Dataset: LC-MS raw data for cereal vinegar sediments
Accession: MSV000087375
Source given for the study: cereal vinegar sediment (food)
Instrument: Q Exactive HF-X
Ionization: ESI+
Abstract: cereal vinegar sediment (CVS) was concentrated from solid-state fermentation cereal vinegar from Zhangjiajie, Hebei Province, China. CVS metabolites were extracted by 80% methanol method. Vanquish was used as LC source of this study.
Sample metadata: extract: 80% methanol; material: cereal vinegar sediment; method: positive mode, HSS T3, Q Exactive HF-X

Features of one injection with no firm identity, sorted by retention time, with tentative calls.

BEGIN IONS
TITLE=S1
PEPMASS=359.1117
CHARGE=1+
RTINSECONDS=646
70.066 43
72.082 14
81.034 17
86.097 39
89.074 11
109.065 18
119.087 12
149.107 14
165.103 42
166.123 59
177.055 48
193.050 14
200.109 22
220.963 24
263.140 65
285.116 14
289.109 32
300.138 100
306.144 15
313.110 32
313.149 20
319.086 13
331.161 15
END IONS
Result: Small ions: 165.103 C9H13N2O+, 109.065 C7H9O+, 86.097 C5H12N+, 81.034 C5H5O+, 72.082 C4H10N+, 70.066 C4H8N+. Possible markers: 86.097 (leucine or isoleucine immonium), 70.066 (proline immonium).

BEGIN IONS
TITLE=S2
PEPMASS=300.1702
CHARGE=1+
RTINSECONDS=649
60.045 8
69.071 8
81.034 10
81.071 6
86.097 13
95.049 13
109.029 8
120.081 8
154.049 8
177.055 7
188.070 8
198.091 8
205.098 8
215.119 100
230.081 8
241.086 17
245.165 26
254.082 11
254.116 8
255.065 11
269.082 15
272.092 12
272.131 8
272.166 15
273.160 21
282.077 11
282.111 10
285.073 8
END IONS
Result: Ranked ion formulas (unconfirmed): C17H22N3O2+ (score 0.43, explains 52%). Losses from the precursor: HCN to 273.160. Small ions: 120.081 C8H10N+, 109.029 C6H5O2+, 95.049 C6H7O+, 86.097 C5H12N+, 81.071 C6H9+, 81.034 C5H5O+, 69.071 C5H9+, 60.045 C2H6NO+.

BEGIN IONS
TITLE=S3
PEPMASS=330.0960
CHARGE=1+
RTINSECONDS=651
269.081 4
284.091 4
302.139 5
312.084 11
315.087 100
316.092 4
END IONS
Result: Ranked ion formulas (unconfirmed): C17H16NO6+ (score 0.73, explains 43%). Top candidate: [M+H]+ of C17H15NO6.
